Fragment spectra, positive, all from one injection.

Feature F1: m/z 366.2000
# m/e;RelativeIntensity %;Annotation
254.1109;19;
253.1185;6;C12H17N2O4+
185.1286;22;C9H17N2O2+
182.0813;16;C9H12NO3+
165.0549;6;C9H9O3+
157.1338;50;C8H17N2O+
155.0428;11;
147.1128;6;C6H15N2O2+
143.1178;7;C7H15N2O+
136.0758;14;C8H10NO+
129.1022;18;C6H13N2O+
120.0809;7;C8H10N+
110.0713;5;C5H8N3+
86.0966;100;C5H12N+
84.0809;13;C5H10N+
84.0446;6;C4H6NO+
72.0811;24;C4H10N+
70.0655;17;C4H8N+
-> Tentatively Ala-Ile-Tyr, CCC(C)C(NC(=O)C(C)N)C(=O)NC(Cc1ccc(O)cc1)C(=O)O or a related isomer (C18H27N3O5, [M+H]+). Likely class: Polypeptides. RT 107 s.
Ranked candidates for C18H27N3O5 [M+H]+: 0.17 Ile-Ala-Tyr, CCC(C)C(N)C(=O)NC(C)C(=O)NC(Cc1ccc(O)cc1)C(=O)O; 0.10 Ala-Ile-Tyr, CCC(C)C(NC(=O)C(C)N)C(=O)NC(Cc1ccc(O)cc1)C(=O)O; 0.06 Leu-Ala-Tyr, CC(C)CC(N)C(=O)NC(C)C(=O)NC(Cc1ccc(O)cc1)C(=O)O; 0.67 something else

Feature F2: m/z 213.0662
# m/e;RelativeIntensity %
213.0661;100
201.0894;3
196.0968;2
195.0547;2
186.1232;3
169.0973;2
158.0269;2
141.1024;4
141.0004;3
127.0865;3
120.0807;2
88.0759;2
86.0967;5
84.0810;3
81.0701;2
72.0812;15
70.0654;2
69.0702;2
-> Best ion formula, uncertain: C12H9N2O2+. This spectrum alone may not be enough to confirm it. RT 108 s.

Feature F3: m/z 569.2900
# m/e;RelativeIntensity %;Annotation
389.2270;18;C17H30N6NaO3+
371.2184;37;
353.2073;26;
324.1977;16;
323.1962;100;
277.1914;14;
245.1853;13;C12H25N2O3+
230.1397;15;
215.1391;18;C10H19N2O3+
210.1130;17;C11H16NO3+
187.1084;7;
164.1073;17;C10H14NO+
136.0760;8;C8H10NO+
129.1021;17;C6H13N2O+
86.0966;56;C5H12N+
85.0286;26;C4H5O2+
72.0811;24;C4H10N+
70.0655;36;C4H8N+
-> Best ion formula, uncertain: C23H42N6NaO9+. Another ion of the same compound would help confirm this. RT 108 s.

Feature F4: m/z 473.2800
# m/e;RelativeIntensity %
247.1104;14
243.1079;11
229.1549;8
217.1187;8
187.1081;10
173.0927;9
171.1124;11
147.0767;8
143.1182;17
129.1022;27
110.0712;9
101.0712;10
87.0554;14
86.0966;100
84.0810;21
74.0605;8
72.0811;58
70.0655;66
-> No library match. No confident formula. By mass alone: 101.0712 C4H9N2O+, 87.0554 C3H7N2O+, 86.0966 C5H12N+, 84.0810 C5H10N+, 74.0605 C3H8NO+, 72.0811 C4H10N+, 70.0655 C4H8N+. Often a marker: 86.0966 (leucine or isoleucine immonium), 84.0810 (lysine or pipecolate immonium), 70.0655 (proline immonium); isomers are possible. RT 109 s.

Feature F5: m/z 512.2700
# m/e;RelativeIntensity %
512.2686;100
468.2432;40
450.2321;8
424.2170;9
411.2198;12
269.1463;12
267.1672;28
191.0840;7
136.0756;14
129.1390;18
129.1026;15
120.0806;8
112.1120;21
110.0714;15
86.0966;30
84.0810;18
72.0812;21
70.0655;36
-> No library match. No confident formula. By mass alone: 129.1390 C7H17N2+, 120.0806 C8H10N+, 112.1120 C7H14N+, 86.0966 C5H12N+, 84.0810 C5H10N+, 72.0812 C4H10N+, 70.0655 C4H8N+. Often a marker: 120.0806 (phenylalanine immonium), 86.0966 (leucine or isoleucine immonium), 84.0810 (lysine or pipecolate immonium); isomers are possible. RT 110 s.

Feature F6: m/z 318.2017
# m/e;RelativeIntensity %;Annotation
219.1131;5;C12H15N2O2+
205.1184;10;C8H17N2O4+
201.1235;13;C9H17N2O3+
187.1077;31;C8H15N2O3+
173.1287;18;C8H17N2O2+
160.1168;7;
159.1129;100;C7H15N2O2+
136.0758;6;C8H10NO+
132.1019;6;C6H14NO2+
129.1023;14;C6H13N2O+
120.0808;13;C8H10N+
114.0916;8;C6H12NO+
87.0554;9;C3H7N2O+
86.0966;75;C5H12N+
84.0810;17;C5H10N+
72.0811;29;C4H10N+
70.0654;16;C4H8N+
60.0449;10;C2H6NO+
-> Tentatively Ser-Val-Leu, CC(C)CC(NC(=O)C(NC(=O)C(N)CO)C(C)C)C(=O)O or a related isomer (C14H27N3O5, [M+H]+). Likely class: Carboxylic acids and derivatives. RT 111 s.
Ranked candidates for C14H27N3O5 [M+H]+: 0.20 Ser-Val-Ile, CCC(C)C(NC(=O)C(NC(=O)C(N)CO)C(C)C)C(=O)O; 0.15 Ser-Val-Leu, CC(C)CC(NC(=O)C(NC(=O)C(N)CO)C(C)C)C(=O)O; 0.07 Ser-Leu-Val, CC(C)CC(NC(=O)C(N)CO)C(=O)NC(C(=O)O)C(C)C; 0.58 something else

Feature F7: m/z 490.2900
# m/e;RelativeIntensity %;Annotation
357.2162;16;
329.2179;15;C15H29N4O4+
247.1643;14;
245.1866;9;C12H25N2O3+
244.1289;81;C10H18N3O4+
201.1236;12;C9H17N2O3+
199.1078;10;C9H15N2O3+
173.0922;91;C7H13N2O3+
157.1335;24;C8H17N2O+
145.0973;35;C6H13N2O2+
134.0812;24;C5H12NO3+
129.1022;23;C6H13N2O+
116.0707;11;C5H10NO2+
86.0966;100;C5H12N+
84.0810;18;C5H10N+
74.0603;18;C3H8NO+
72.0811;42;C4H10N+
70.0655;28;C4H8N+
-> Best ion formula, uncertain: C21H40N5O8+. Another ion of the same compound would help confirm this. RT 111 s.

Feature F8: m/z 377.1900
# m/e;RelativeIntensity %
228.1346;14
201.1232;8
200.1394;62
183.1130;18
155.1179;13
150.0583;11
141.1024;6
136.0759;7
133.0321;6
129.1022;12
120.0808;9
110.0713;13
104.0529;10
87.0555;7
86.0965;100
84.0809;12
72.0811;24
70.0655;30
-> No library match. No confident formula. By mass alone: 120.0808 C8H10N+, 87.0555 C3H7N2O+, 86.0965 C5H12N+, 84.0809 C5H10N+, 72.0811 C4H10N+, 70.0655 C4H8N+. Often a marker: 86.0965 (leucine or isoleucine immonium), 70.0655 (proline immonium); isomers are possible. RT 111 s.

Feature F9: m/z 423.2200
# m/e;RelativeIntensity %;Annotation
215.1389;11;C10H19N2O3+
201.1238;6;C9H17N2O3+
197.1282;9;C10H17N2O2+
182.0813;15;C9H12NO3+
165.0550;6;C9H9O3+
157.1337;10;C8H17N2O+
143.1180;6;C7H15N2O+
136.0759;17;C8H10NO+
129.1023;20;C6H13N2O+
120.0807;12;C8H10N+
110.0713;6;C5H8N3+
87.0998;5;
86.0966;100;C5H12N+
84.0809;16;C5H10N+
84.0445;7;C4H6NO+
74.0603;8;C3H8NO+
72.0811;34;C4H10N+
70.0655;24;C4H8N+
-> Tentatively Ile-Gln-Tyr, CCC(C)C(N)C(=O)NC(CCC(N)=O)C(=O)NC(Cc1ccc(O)cc1)C(=O)O or a related isomer (C20H30N4O6, [M+H]+). RT 112 s.
Ranked candidates for C20H30N4O6 [M+H]+: 0.22 Ile-Gln-Tyr, CCC(C)C(N)C(=O)NC(CCC(N)=O)C(=O)NC(Cc1ccc(O)cc1)C(=O)O; 0.04 Leu-Gln-Tyr, CC(C)CC(N)C(=O)NC(CCC(N)=O)C(=O)NC(Cc1ccc(O)cc1)C(=O)O; 0.74 something else

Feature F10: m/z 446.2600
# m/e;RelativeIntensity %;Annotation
405.2260;15;
315.1651;13;C13H23N4O5+
297.1547;11;C13H21N4O4+
231.1705;21;C11H23N2O3+
217.0817;20;C8H13N2O5+
216.0977;27;C8H14N3O4+
201.1232;12;C9H17N2O3+
198.0872;24;C8H12N3O3+
189.0869;14;C7H13N2O4+
188.1028;11;C7H14N3O3+
173.1286;16;C8H17N2O2+
171.0765;10;C7H11N2O3+
129.1022;21;C6H13N2O+
86.0965;100;C5H12N+
84.0809;19;C5H10N+
74.0603;13;C3H8NO+
72.0811;92;C4H10N+
70.0654;23;C4H8N+
-> Best ion formula, uncertain: C19H36N5O7+. RT 113 s.

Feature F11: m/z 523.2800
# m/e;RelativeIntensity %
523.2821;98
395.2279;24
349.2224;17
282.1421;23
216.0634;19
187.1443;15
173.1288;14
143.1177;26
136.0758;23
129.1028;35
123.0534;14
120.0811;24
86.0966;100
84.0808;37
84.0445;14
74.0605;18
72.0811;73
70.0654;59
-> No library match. Candidate ion formulas, none certain: C30H39N2O6+ 0.22. By mass alone: 129.1028 C6H13N2O+, 120.0811 C8H10N+, 86.0966 C5H12N+, 84.0808 C5H10N+, 84.0445 C4H6NO+, 74.0605 C3H8NO+, 72.0811 C4H10N+, 70.0654 C4H8N+. Often a marker: 120.0811 (phenylalanine immonium), 86.0966 (leucine or isoleucine immonium), 84.0808 (lysine or pipecolate immonium); isomers are possible. RT 114 s.

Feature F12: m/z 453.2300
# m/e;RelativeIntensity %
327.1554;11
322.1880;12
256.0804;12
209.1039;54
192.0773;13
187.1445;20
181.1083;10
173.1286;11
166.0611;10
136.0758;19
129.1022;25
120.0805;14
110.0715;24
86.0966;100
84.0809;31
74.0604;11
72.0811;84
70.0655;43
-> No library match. No confident formula. By mass alone: 120.0805 C8H10N+, 86.0966 C5H12N+, 84.0809 C5H10N+, 74.0604 C3H8NO+, 72.0811 C4H10N+, 70.0655 C4H8N+. Often a marker: 86.0966 (leucine or isoleucine immonium), 84.0809 (lysine or pipecolate immonium), 70.0655 (proline immonium); isomers are possible. RT 114 s.

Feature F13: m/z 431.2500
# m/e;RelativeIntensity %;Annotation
243.1339;14;C11H19N2O4+
229.1185;10;C10H17N2O4+
201.0871;8;C8H13N2O4+
199.1809;9;C11H23N2O+
197.1286;7;C10H17N2O2+
187.1076;8;C8H15N2O3+
171.1130;16;C8H15N2O2+
157.1336;9;C8H17N2O+
143.1179;15;C7H15N2O+
136.0755;9;C8H10NO+
132.1021;13;C6H14NO2+
129.1023;22;C6H13N2O+
102.0550;8;C4H8NO2+
86.0966;100;C5H12N+
84.0809;17;C5H10N+
84.0445;9;C4H6NO+
72.0811;65;C4H10N+
70.0655;24;C4H8N+
-> Tentatively CCC(C)C(N)C(=O)NC(C)C(=O)NC(C(=O)NC(CCC(=O)O)C(=O)O)C(C)C or a related isomer (C19H34N4O7, [M+H]+). RT 115 s.

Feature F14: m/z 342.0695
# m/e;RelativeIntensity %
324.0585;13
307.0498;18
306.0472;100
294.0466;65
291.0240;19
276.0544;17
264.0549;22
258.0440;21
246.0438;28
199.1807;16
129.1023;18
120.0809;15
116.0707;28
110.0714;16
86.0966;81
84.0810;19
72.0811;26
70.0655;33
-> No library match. No confident formula. Precursor loses H2O to 324.0585, 2 H2O to 306.0472. By mass alone: 120.0809 C8H10N+, 116.0707 C5H10NO2+, 86.0966 C5H12N+, 84.0810 C5H10N+, 72.0811 C4H10N+, 70.0655 C4H8N+. Often a marker: 120.0809 (phenylalanine immonium), 86.0966 (leucine or isoleucine immonium), 84.0810 (lysine or pipecolate immonium); isomers are possible. RT 116 s.

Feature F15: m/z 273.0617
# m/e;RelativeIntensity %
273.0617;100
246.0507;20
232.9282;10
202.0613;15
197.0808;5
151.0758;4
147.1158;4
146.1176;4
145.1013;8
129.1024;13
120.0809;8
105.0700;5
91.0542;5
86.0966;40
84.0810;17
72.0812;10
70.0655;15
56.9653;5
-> C12H9N4O4+; most likely C12H8N4O4 as [M+H]+. No structure assigned. RT 116 s.

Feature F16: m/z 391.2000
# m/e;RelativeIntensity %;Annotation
279.1333;29;C14H19N2O4+
243.1339;13;C11H19N2O4+
215.1395;20;C10H19N2O3+
181.0968;11;C9H13N2O2+
167.0812;18;C8H11N2O2+
166.0861;16;C9H12NO2+
149.0235;52;C8H5O3+
136.0757;22;C8H10NO+
132.1020;18;C6H14NO2+
129.1023;16;C6H13N2O+
120.0808;23;C8H10N+
116.0706;19;C5H10NO2+
110.0714;10;C5H8N3+
104.0528;9;
86.0966;100;C5H12N+
84.0810;16;C5H10N+
72.0811;38;C4H10N+
70.0655;80;C4H8N+
-> Best ion formula, uncertain: C19H27N4O5+. Another ion of the same compound would help confirm this. RT 117 s.

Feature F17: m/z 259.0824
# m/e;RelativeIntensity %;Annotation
259.0825;100;C12H11N4O3+ precursor
234.0874;1;
233.0752;1;
232.0718;11;C11H10N3O3+
216.0773;2;C11H10N3O2+
214.0609;1;C11H8N3O2+
189.0852;1;
188.0819;11;C10H10N3O+
170.0715;1;C10H8N3+
132.1018;1;
129.1024;1;
120.0809;1;
93.0699;1;
86.0966;8;
84.0809;3;
72.0811;3;
70.0655;3;
69.0703;1;
-> C12H11N4O3+; most likely C12H10N4O3 as [M+H]+. No structure assigned. Likely class: Pteridines and derivatives. RT 117 s.
Ranked candidates for C12H10N4O3 [M+H]+: 0.17 11-hydroxylumichrome, Cc1cc2nc3[nH]c(=O)[nH]c(=O)c3nc2cc1CO; 0.04 8-methoxy-7-methyl-1H-benzo[g]pteridine-2,4-dione, COc1cc2nc3[nH]c(=O)[nH]c(=O)c3nc2cc1C; 0.03 8-(hydroxymethyl)-7-methyl-1H-benzo[g]pteridine-2,4-dione, Cc1cc2nc3c(=O)[nH]c(=O)nc-3[nH]c2cc1CO (in silico); 0.76 something else

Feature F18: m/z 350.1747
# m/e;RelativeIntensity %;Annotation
233.1649;8;
219.0800;19;C8H15N2O3S+
192.0883;5;
191.0849;52;C7H15N2O2S+
182.0813;12;C9H12NO3+
170.0811;13;C8H12NO3+
144.0855;6;
143.0816;100;C6H11N2O2+
132.1019;6;C6H14NO2+
120.0808;16;C8H10N+
104.0529;12;C4H10NS+
87.0554;15;C3H7N2O+
86.0966;36;C5H12N+
84.0809;4;C5H10N+
72.0811;7;C4H10N+
70.0654;8;C4H8N+
60.0449;5;C2H6NO+
56.0500;5;C3H6N+
-> C14H28N3O5S+; most likely C14H27N3O5S as [M+H]+. No structure assigned. Likely class: Carboxylic acids and derivatives. RT 118 s.
Ranked candidates for C14H27N3O5S [M+H]+: 0.20 Ser-Met-Leu, CSCCC(NC(=O)C(N)CO)C(=O)NC(CC(C)C)C(=O)O; 0.10 Ser-Met-Ile, CCC(C)C(NC(=O)C(CCSC)NC(=O)C(N)CO)C(=O)O; 0.70 something else

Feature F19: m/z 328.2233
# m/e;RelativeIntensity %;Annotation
328.2227;12;C16H30N3O4+ precursor
229.1548;18;C11H21N2O3+
216.1427;6;
215.1392;50;C10H19N2O3+
211.1443;8;C11H19N2O2+
183.1492;10;C10H19N2O+
169.1335;8;C9H17N2O+
166.0863;6;C9H12NO2+
136.0757;100;C8H10NO+
129.1022;5;C6H13N2O+
120.0808;13;C8H10N+
119.0493;5;C8H7O+
86.0965;25;C5H12N+
84.0809;6;C5H10N+
72.0811;13;C4H10N+
70.0655;69;C4H8N+
-> Tentatively Ile-Pro-Val, CCC(C)C(N)C(=O)N1CCCC1C(=O)NC(C(=O)O)C(C)C or a related isomer (C16H29N3O4, [M+H]+). RT 118 s.

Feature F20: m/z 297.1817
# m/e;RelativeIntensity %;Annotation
297.1803;100;C15H25N2O4+ precursor
232.9283;3;
181.1055;6;
180.1020;58;C10H14NO2+
136.0757;4;C8H10NO+
129.1022;6;C6H13N2O+
120.0809;10;C8H10N+
110.0713;3;
101.0598;3;C5H9O2+
86.0965;15;C5H12N+
84.0809;6;C5H10N+
80.0497;6;C5H6N+
72.0811;8;C4H10N+
70.0654;6;C4H8N+
-> Best ion formula, uncertain: C15H25N2O4+. This spectrum alone may not be enough to confirm it. RT 119 s.

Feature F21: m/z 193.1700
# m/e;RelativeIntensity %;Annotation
193.1700;100;C12H21N2+ precursor
147.0636;12;
146.0601;90;
133.1013;4;C10H13+
124.0953;7;
123.0917;89;C7H11N2+
71.0858;16;C5H11+
-> Ion formula C12H21N2+; adduct and structure open. RT 119 s.

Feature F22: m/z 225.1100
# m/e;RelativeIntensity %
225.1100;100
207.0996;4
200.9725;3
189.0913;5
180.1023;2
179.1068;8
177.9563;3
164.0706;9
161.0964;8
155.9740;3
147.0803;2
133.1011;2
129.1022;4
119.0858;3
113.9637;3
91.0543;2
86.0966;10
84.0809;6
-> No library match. No confident formula. Precursor loses H2O to 207.0996. By mass alone: 133.1011 C10H13+, 86.0966 C5H12N+, 84.0809 C5H10N+. Often a marker: 86.0966 (leucine or isoleucine immonium), 84.0809 (lysine or pipecolate immonium); isomers are possible. RT 120 s.

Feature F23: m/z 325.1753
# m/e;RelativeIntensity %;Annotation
325.1751;32;C16H25N2O5+ precursor
307.1644;13;C16H23N2O4+
181.0972;32;C9H13N2O2+
141.0742;5;
140.0706;60;C7H10NO2+
131.0900;6;
130.0863;100;C6H12NO2+
129.1022;8;C6H13N2O+
120.0809;13;C8H10N+
113.0789;4;
112.0757;73;C6H10NO+
101.0598;9;C5H9O2+
86.0965;19;C5H12N+
84.0809;44;C5H10N+
72.0811;8;C4H10N+
70.0655;12;C4H8N+
-> Best ion formula, uncertain: C16H25N2O5+. RT 121 s.

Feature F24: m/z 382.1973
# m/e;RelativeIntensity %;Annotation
251.1026;13;C12H15N2O4+
224.1111;13;
223.1079;100;C11H15N2O3+
180.1020;4;C10H14NO2+
178.0862;13;C10H12NO2+
160.0755;5;C10H10NO+
136.0757;38;C8H10NO+
132.1021;6;C6H14NO2+
129.1022;7;C6H13N2O+
120.0808;6;C8H10N+
110.0713;7;C5H8N3+
87.0554;13;C3H7N2O+
86.0965;31;C5H12N+
84.0809;9;C5H10N+
72.0811;11;C4H10N+
70.0654;12;C4H8N+
60.0448;6;C2H6NO+
-> Tentatively Ser-Tyr-Ile, CCC(C)C(NC(=O)C(Cc1ccc(O)cc1)NC(=O)C(N)CO)C(=O)O or a related isomer (C18H27N3O6, [M+H]+). Likely class: Polypeptides. RT 121 s.
Ranked candidates for C18H27N3O6 [M+H]+: 0.18 Ser-Tyr-Ile, CCC(C)C(NC(=O)C(Cc1ccc(O)cc1)NC(=O)C(N)CO)C(=O)O; 0.13 Ser-Tyr-Leu, CC(C)CC(NC(=O)C(Cc1ccc(O)cc1)NC(=O)C(N)CO)C(=O)O; 0.69 something else

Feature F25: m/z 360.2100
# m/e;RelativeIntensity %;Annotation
247.1110;17;
243.1339;19;C11H19N2O4+
229.1183;42;C10H17N2O4+
201.1233;52;C9H17N2O3+
197.1284;10;C10H17N2O2+
189.1233;10;C8H17N2O3+
171.1129;11;C8H15N2O2+
143.1179;25;C7H15N2O+
136.0755;6;C8H10NO+
132.1020;14;C6H14NO2+
129.1022;13;C6H13N2O+
120.0808;10;C8H10N+
102.0550;13;C4H8NO2+
86.0966;43;C5H12N+
84.0809;11;C5H10N+
84.0445;7;C4H6NO+
72.0811;100;C4H10N+
70.0655;34;C4H8N+
-> C16H30N3O6+; most likely C16H29N3O6 as [M+H]+. No structure assigned. RT 121 s.
Ranked candidates for C16H29N3O6 [M+H]+: 0.07 Val-Glu-Ile, CCC(C)C(NC(=O)C(CCC(=O)O)NC(=O)C(N)C(C)C)C(=O)O; 0.03 Glu-Val-Ile, CCC(C)C(NC(=O)C(NC(=O)C(N)CCC(=O)O)C(C)C)C(=O)O; 0.90 something else

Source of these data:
Source: Rattus norvegicus
Acquired on: Q Exactive
This injection: material: feces
Title: ONR RatStudy
